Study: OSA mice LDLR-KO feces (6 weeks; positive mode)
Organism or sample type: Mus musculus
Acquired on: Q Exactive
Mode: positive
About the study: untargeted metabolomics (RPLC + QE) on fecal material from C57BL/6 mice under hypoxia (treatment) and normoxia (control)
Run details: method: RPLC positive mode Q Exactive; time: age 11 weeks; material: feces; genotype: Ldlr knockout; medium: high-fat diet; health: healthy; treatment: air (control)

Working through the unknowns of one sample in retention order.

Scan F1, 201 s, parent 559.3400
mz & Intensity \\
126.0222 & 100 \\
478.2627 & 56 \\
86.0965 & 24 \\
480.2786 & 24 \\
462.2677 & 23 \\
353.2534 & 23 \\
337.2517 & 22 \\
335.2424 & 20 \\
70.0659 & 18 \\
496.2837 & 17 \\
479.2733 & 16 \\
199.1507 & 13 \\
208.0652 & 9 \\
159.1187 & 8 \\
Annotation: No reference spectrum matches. Formula: undetermined. Small ions: 86.0965 C5H12N+, 70.0659 C4H8N+. Commonly read as 86.0965 (leucine or isoleucine immonium), 70.0659 (proline immonium), though other structures fit.

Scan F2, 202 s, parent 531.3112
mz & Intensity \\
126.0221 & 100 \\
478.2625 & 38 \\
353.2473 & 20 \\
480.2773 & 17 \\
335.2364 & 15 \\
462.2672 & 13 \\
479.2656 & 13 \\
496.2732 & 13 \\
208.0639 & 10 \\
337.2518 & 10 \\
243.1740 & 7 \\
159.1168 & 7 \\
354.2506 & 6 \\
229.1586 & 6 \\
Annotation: Best ion formula, uncertain: C26H47N2O7S+. Confidence 0.67.
Peak formulas, by exact mass: 126.0221 C2H8NO3S+; 159.1168 C12H15+; 208.0639 C7H14NO4S+; 229.1586 C16H21O+; 243.1740 C17H23O+; 478.2625 C26H40NO5S+ (2 H2O + NH3 lost); 496.2732 C26H42NO6S+ (H2O + NH3 lost)
Chance of each structure for C26H43NO7S [M+NH4]+: CC(CCC(=O)NCCS(=O)(=O)O)C1CCC2C3C(=O)C(O)C4CC(O)CCC4(C)C3CCC12C (in silico) 0.14; none of these 0.86

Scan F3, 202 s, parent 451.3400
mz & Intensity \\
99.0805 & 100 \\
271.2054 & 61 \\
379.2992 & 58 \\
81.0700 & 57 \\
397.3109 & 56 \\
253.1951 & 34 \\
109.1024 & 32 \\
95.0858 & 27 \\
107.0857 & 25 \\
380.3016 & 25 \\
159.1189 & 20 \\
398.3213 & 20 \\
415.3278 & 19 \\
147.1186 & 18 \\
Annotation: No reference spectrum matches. Formula: undetermined. Small ions: 107.0857 C8H11+, 95.0858 C7H11+, 81.0700 C6H9+.

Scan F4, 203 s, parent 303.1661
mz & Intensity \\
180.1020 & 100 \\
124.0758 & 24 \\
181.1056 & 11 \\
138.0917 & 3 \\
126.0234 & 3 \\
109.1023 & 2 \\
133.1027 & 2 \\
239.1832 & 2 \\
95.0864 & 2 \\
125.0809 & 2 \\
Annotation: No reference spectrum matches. Formula candidates: C12H23N4O5+ 0.12.

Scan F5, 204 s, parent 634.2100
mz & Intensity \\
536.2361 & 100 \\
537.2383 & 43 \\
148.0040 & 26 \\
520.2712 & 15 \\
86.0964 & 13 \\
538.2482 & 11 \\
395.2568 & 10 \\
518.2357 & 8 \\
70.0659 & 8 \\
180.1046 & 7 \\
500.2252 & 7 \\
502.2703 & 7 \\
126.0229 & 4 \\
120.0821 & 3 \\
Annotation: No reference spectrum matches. Formula: undetermined. Mass differences fit H3PO4 to 536.2361. Small ions: 86.0964 C5H12N+, 70.0659 C4H8N+.

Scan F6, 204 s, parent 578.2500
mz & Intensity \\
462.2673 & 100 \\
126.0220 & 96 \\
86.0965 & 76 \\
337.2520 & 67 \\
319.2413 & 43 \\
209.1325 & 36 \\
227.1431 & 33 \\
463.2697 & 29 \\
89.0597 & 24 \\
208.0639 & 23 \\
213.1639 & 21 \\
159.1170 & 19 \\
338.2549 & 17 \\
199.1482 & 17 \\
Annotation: [M+H-H2O]+ of C26H45NO10S2; a weak lead is 3-Sulfocholyltaurine, CC(CCC(=O)NCCS(=O)(=O)O)C1CCC2C3C(O)CC4CC(OS(=O)(=O)O)CCC4(C)C3CC(O)C12C or something close to it. Confidence 0.52.
Peak formulas, by exact mass: 86.0965 C5H12N+; 89.0597 C4H9O2+; 126.0220 C2H8NO3S+; 159.1170 C12H15+; 199.1482 C15H19+; 208.0639 C7H14NO4S+; 209.1325 C16H17+; 213.1639 C16H21+; 227.1431 C16H19O+; 319.2413 C24H31+; 337.2520 C24H33O+; 462.2673 C22H40NO9+ (C4H4S2 lost)
Chance of each structure: 3-Sulfocholyltaurine, CC(CCC(=O)NCCS(=O)(=O)O)C1CCC2C3C(O)CC4CC(OS(=O)(=O)O)CCC4(C)C3CC(O)C12C as [M+H-H2O]+ 0.20; CC(CCC(=O)NCCS(=O)(=O)O)C1CCC2C3C(OS(=O)(=O)O)CC4CC(O)CCC4(C)C3CC(O)C12C as [M+H-H2O]+ 0.07; CC(CCC(=O)NCCS(=O)(=O)O)C1CCC2C3C(O)C=C4CC(OS(=O)(=O)O)CCC4(C)C3CCC12C as [M+H]+ 0.06; none of these 0.67

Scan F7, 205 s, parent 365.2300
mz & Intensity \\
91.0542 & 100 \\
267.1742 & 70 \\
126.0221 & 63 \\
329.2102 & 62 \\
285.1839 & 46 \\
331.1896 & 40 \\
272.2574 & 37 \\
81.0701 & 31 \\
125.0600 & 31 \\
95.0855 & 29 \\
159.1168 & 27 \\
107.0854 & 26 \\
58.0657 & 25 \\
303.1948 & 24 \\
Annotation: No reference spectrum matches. Formula: undetermined. Mass differences fit 2 H2O to 329.2102. Small ions: 159.1168 C12H15+, 107.0854 C8H11+, 95.0855 C7H11+, 91.0542 C7H7+, 81.0701 C6H9+, 58.0657 C3H8N+. Commonly read as 91.0542 (benzyl or tropylium), though other structures fit.

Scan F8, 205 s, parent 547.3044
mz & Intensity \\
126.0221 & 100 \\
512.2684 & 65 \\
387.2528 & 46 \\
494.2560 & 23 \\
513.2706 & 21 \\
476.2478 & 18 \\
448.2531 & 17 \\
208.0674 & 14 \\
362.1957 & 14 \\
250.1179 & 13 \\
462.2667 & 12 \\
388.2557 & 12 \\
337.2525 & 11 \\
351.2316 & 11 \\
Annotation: Best ion formula, uncertain: C26H47N2O8S+. This ion alone may not settle the call. Confidence 0.62.
Peak formulas, by exact mass: 126.0221 C2H8NO3S+; 208.0674 C10H12N2OS+•; 387.2528 C24H35O4+ (C2H12N2O4S lost); 448.2531 C25H38NO4S+ (CH9NO4 lost); 476.2478 C26H38NO5S+ (H9NO3 lost); 494.2560 C26H40NO6S+ (2 H2O + NH3 lost); 512.2684 C26H42NO7S+ (H2O + NH3 lost)

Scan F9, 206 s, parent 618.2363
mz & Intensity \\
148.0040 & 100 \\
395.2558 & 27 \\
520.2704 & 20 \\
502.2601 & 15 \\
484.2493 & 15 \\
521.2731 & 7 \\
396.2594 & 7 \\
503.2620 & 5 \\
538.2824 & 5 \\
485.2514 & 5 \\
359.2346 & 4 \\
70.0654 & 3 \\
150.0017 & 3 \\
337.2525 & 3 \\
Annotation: [M+Na]+ of C26H45NO10S2; a weak lead is 3-Sulfocholyltaurine, CC(CCC(=O)NCCS(=O)(=O)O)C1CCC2C3C(O)CC4CC(OS(=O)(=O)O)CCC4(C)C3CC(O)C12C or something close to it. Class: Steroids and steroid derivatives. Confidence 0.52.
Peak formulas, by exact mass: 520.2704 C26H43NNaO6S+ (H2O4S lost); 538.2824 C26H45NNaO7S+ (SO3 lost)
Chance of each structure for C26H45NO10S2 [M+Na]+: 3-Sulfocholyltaurine, CC(CCC(=O)NCCS(=O)(=O)O)C1CCC2C3C(O)CC4CC(OS(=O)(=O)O)CCC4(C)C3CC(O)C12C 0.14; CC(CCC(=O)NCCS(=O)(=O)O)C1CCC2C3C(OS(=O)(=O)O)CC4CC(O)CCC4(C)C3CC(O)C12C 0.09; CC(CCC(=O)NCCS(=O)(=O)O)C1CCC2C3C(OS(=O)(=O)O)C(O)C4CC(O)CCC4(C)C3CCC12C 0.07; none of these 0.70

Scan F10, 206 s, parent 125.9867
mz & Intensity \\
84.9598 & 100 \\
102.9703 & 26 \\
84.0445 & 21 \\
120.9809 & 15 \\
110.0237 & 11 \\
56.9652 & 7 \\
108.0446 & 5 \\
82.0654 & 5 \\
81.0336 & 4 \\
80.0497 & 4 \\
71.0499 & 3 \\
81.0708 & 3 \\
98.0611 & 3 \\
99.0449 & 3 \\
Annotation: Likely calcium adduct ion: CaC3H4NO2+. Confidence 0.65.

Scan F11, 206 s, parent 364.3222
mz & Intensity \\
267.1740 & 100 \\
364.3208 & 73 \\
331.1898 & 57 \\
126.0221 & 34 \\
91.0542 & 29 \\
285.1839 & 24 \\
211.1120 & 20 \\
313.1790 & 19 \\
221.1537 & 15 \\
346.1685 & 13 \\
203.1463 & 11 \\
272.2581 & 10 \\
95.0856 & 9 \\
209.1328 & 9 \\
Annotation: Ion formula C23H42NO2+; adduct and structure open. A better scan would help confirm this. Some main peaks are unassigned, so the spectrum may be mixed.

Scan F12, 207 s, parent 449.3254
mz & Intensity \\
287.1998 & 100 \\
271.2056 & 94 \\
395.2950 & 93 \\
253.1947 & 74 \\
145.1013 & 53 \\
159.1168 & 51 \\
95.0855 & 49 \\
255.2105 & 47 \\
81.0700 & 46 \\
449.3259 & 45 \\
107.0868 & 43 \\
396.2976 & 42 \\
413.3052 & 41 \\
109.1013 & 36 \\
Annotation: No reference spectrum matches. Formula: undetermined. Mass differences fit 2 H2O to 413.3052, 3 H2O to 395.2950. Small ions: 159.1168 C12H15+, 145.1013 C11H13+, 109.1013 C8H13+, 95.0855 C7H11+, 81.0700 C6H9+.

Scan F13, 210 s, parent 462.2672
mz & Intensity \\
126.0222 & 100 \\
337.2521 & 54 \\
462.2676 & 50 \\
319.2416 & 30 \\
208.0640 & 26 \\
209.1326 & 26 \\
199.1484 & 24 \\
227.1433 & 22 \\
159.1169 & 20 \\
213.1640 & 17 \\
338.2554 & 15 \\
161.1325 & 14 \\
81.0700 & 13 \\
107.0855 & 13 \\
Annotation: Best ion formula, uncertain: C26H40NO4S+. Confidence 0.64.
Peak formulas, by exact mass: 81.0700 C6H9+; 107.0855 C8H11+; 126.0222 C2H8NO3S+; 159.1169 C12H15+; 161.1325 C12H17+; 199.1484 C15H19+; 208.0640 C7H14NO4S+; 209.1326 C16H17+; 213.1640 C16H21+; 227.1433 C16H19O+; 319.2416 C24H31+ (C2H9NO4S lost); 337.2521 C24H33O+ (C2H7NO3S lost); 462.2676 C26H40NO4S+ precursor

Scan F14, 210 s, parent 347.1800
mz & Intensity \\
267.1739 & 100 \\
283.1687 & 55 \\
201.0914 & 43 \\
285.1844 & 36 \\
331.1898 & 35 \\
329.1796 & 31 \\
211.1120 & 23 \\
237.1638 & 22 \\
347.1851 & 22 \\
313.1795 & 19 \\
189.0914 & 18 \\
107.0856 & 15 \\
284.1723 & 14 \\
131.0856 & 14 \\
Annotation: Likely calcium adduct ion: CaC15H33NO3S+. Confidence 0.54.

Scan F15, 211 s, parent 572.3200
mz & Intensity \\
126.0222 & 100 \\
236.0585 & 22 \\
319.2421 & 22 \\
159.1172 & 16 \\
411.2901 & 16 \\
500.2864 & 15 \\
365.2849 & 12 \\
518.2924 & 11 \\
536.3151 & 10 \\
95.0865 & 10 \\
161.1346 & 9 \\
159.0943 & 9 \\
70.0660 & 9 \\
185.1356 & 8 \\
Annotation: C29H50NO8S+; most likely C29H49NO8S as [M+H]+. No structure assigned. Confidence 0.74.
Peak formulas, by exact mass: 70.0660 C4H8N+; 95.0865 C7H11+; 126.0222 C2H8NO3S+; 159.1172 C12H15+; 185.1356 C11H21S+; 236.0585 C8H14NO5S+; 365.2849 C26H37O+; 411.2901 C27H39O3+ (C2H11NO5S lost); 500.2864 C29H42NO4S+ (H8O4 lost); 518.2924 C29H44NO5S+ (3 H2O lost)

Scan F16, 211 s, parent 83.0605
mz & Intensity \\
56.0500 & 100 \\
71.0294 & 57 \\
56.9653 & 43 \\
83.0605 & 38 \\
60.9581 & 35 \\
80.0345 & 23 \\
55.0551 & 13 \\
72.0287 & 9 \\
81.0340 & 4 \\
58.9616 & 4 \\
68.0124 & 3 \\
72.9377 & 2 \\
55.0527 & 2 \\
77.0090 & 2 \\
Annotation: Ion formula C4H7N2+; adduct and structure open. A better scan would help confirm this. Some main peaks are unassigned, so the spectrum may be mixed.

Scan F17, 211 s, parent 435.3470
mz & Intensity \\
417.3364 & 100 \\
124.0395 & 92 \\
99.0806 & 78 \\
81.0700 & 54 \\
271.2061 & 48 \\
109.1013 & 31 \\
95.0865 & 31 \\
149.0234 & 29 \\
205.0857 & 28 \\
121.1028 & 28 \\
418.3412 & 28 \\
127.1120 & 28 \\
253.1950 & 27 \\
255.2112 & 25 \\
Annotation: C27H47O4+; most likely C27H46O4 as [M+H]+. No structure assigned.

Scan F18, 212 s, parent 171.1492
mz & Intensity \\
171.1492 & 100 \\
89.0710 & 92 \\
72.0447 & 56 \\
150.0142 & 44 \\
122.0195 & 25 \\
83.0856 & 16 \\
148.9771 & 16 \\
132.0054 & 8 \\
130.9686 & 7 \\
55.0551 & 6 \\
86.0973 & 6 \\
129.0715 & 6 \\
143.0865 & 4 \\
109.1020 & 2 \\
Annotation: Tentatively 3-Cyclohexyl-1,1-dimethylurea, CN(C)C(=O)NC1CCCCC1 (C9H18N2O, [M+H]+). Confidence 0.62.
Peak formulas, by exact mass: 55.0551 C4H7+ (C5H12N2O lost); 72.0447 C3H6NO+ (C6H13N lost); 83.0856 C6H11+ (C3H8N2O lost); 86.0973 C5H12N+ (C4H7NO lost); 89.0710 C3H9N2O+ (C6H10 lost); 171.1492 C9H19N2O+ precursor
Chance of each structure for C9H18N2O [M+H]+: 3-Cyclohexyl-1,1-dimethylurea, CN(C)C(=O)NC1CCCCC1 0.62; none of these 0.38

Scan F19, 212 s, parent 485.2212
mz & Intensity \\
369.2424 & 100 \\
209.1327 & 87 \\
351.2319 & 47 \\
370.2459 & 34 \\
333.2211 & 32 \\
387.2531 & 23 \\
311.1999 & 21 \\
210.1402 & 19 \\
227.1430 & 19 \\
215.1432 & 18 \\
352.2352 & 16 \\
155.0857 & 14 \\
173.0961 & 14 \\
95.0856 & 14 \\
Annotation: C24H37O8S+; most likely C24H36O8S as [M+H]+. No structure assigned. Class: Steroids and steroid derivatives. Confidence 0.87.
Peak formulas, by exact mass: 95.0856 C7H11+; 155.0857 C12H11+; 173.0961 C12H13O+; 209.1327 C16H17+; 210.1402 C16H18+•; 215.1432 C15H19O+; 227.1430 C16H19O+; 311.1999 C21H27O2+ (C3H10O6S lost); 387.2531 C24H35O4+ (H2O4S lost)

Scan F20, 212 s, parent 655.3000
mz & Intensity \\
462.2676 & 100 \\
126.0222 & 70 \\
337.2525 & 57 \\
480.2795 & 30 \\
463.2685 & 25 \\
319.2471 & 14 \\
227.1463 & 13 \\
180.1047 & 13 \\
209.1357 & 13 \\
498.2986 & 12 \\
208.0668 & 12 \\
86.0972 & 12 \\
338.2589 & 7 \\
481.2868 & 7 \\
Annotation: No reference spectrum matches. Formula: undetermined. Small ions: 86.0972 C5H12N+.

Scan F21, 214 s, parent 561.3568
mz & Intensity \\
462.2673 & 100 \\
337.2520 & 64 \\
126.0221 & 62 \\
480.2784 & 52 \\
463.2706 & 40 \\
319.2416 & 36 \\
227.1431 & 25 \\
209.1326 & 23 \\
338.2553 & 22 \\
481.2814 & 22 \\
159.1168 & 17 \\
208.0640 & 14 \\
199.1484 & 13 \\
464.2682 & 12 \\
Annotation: C28H53N2O7S+; most likely C28H49NO7S as [M+NH4]+. No structure assigned. Confidence 0.75.
Peak formulas, by exact mass: 126.0221 C2H8NO3S+; 159.1168 C12H15+; 199.1484 C15H19+; 208.0640 C7H14NO4S+; 227.1431 C16H19O+; 319.2416 C16H35N2O2S+; 337.2520 C16H37N2O3S+; 462.2673 C26H40NO4S+ (C2H13NO3 lost); 464.2682 C22H42NO7S+ (C6H11N lost); 480.2784 C26H42NO5S+ (C2H11NO2 lost)

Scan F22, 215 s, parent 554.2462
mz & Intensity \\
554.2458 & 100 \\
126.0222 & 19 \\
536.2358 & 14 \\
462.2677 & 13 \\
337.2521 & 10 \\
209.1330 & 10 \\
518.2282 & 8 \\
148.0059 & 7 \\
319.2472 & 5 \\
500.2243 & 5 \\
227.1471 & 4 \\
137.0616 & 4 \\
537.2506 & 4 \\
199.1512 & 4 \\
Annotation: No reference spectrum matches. Formula candidates: C30H37FN3O4S+ 0.10. Mass differences fit H2O to 536.2358.

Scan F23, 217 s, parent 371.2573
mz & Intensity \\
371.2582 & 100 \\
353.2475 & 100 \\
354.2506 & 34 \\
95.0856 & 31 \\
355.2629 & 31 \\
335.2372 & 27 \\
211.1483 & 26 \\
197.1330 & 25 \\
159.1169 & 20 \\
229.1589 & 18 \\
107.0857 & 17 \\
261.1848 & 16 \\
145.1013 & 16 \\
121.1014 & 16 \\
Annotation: C24H35O3+; most likely C24H38O5 as [M+H-2H2O]+. No structure assigned. Confidence 0.83.
Peak formulas, by exact mass: 95.0856 C7H11+; 107.0857 C8H11+; 121.1014 C9H13+; 145.1013 C11H13+; 159.1169 C12H15+; 197.1330 C15H17+ (C9H18O3 lost); 211.1483 C16H19+ (C8H16O3 lost); 229.1589 C16H21O+ (C8H14O2 lost); 261.1848 C17H25O2+ (C7H10O lost); 335.2372 C24H31O+ (2 H2O lost); 353.2475 C24H33O2+ (H2O lost); 371.2582 C24H35O3+ precursor
Chance of each structure for C24H38O5 [M+H-2H2O]+: CC(CCC(=O)O)C1CCC2C3C(=CC(O)C12C)C1(C)CCC(O)CC1CC3O 0.10; none of these 0.90

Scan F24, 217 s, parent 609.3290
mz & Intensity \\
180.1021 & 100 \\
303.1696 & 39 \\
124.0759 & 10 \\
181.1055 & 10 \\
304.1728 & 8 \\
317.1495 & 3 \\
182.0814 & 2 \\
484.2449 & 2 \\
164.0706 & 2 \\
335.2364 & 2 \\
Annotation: Best ion formula, uncertain: C33H45N4O7+. Class: Tetrapyrroles and derivatives. Confidence 0.87.
Peak formulas, by exact mass: 124.0759 C7H10NO+; 180.1021 C10H14NO2+; 303.1696 C17H23N2O3+

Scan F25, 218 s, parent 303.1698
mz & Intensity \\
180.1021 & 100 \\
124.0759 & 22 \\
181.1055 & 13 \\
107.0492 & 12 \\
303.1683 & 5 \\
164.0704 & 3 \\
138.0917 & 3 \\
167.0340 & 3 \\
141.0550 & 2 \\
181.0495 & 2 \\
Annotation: Best ion formula, uncertain: C17H23N2O3+. Confidence 0.53.
Peak formulas, by exact mass: 107.0492 C7H7O+ (C10H16N2O2 lost); 124.0759 C7H10NO+ (C10H13NO2 lost); 180.1021 C10H14NO2+ (C7H9NO lost); 303.1683 C17H23N2O3+ precursor

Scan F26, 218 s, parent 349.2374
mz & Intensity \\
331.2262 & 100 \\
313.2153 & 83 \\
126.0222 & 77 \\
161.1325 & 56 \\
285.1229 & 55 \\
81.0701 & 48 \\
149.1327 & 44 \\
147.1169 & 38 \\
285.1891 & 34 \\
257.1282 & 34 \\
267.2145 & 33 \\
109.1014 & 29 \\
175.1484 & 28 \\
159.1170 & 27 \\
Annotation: C21H33O4+; most likely C21H32O4 as [M+H]+. No structure assigned. Confidence 0.71.
Peak formulas, by exact mass: 81.0701 C6H9+; 109.1014 C8H13+; 147.1169 C11H15+; 149.1327 C11H17+; 159.1170 C12H15+ (C9H18O4 lost); 161.1325 C12H17+ (C9H16O4 lost); 175.1484 C13H19+ (C8H14O4 lost); 313.2153 C21H29O2+ (2 H2O lost); 331.2262 C21H31O3+ (H2O lost)
Chance of each structure for C21H32O4 [M+H]+: Alfadolone, CC12CC(=O)C3C(CCC4CC(O)CCC43C)C1CCC2C(=O)CO 0.38; CC(=O)C1(O)CCC2C3CCC4CC(O)CCC4(C)C3C(=O)CC21C 0.10; none of these 0.52

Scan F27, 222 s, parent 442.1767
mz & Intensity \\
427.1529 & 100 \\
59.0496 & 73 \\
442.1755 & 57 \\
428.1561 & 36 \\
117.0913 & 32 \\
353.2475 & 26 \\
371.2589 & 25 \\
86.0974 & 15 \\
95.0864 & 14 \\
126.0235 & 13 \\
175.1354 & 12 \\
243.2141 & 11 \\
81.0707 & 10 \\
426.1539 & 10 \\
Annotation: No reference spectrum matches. Formula: undetermined. Small ions: 95.0864 C7H11+, 86.0974 C5H12N+, 81.0707 C6H9+, 59.0496 C3H7O+.

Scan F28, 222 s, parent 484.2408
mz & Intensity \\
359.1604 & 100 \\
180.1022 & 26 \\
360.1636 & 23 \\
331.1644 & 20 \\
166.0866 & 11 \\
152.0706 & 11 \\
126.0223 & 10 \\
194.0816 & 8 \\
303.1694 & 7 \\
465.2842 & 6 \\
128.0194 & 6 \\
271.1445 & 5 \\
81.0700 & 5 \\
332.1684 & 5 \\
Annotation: C26H34N3O6+; most likely C26H33N3O6 as [M+H]+. No structure assigned. Confidence 0.90.
Peak formulas, by exact mass: 81.0700 C6H9+; 128.0194 CH6NO6+; 152.0706 C8H10NO2+; 166.0866 C9H12NO2+; 180.1022 C10H14NO2+; 194.0816 C10H12NO3+; 271.1445 C16H19N2O2+; 303.1694 C17H23N2O3+ (C9H11NO3 lost); 331.1644 C18H23N2O4+ (C8H11NO2 lost); 359.1604 C19H23N2O5+ (C7H11NO lost)

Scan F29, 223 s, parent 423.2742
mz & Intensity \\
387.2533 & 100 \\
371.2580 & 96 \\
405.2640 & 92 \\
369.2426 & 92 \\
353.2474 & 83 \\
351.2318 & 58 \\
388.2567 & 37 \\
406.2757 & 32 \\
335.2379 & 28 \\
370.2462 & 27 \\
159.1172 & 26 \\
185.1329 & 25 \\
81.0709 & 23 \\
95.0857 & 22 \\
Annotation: Best ion formula, uncertain: C24H39O6+.
